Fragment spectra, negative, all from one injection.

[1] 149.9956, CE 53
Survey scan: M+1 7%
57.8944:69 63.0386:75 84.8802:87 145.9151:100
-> Reads as inorganic or metal-containing ion. Eluted at 20.3 min.

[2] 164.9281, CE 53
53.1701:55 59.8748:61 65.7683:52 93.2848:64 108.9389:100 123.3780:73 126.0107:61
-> Reads as inorganic or metal-containing ion. A better scan would help confirm this. The spectrum may be mixed. Eluted at 20.4 min.

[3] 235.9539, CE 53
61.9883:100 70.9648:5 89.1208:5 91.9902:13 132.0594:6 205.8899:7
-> Ranked ion formulas (unconfirmed): C5H3ClN3O4S- (59% of fragment height). Eluted at 20.4 min.

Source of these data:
Instrument: Thermo Q Exactive Orbitrap
Run type: pooled QC
This injection: material: Duodenum; treatment group: Quality Control; sample source: Quality Control
Study: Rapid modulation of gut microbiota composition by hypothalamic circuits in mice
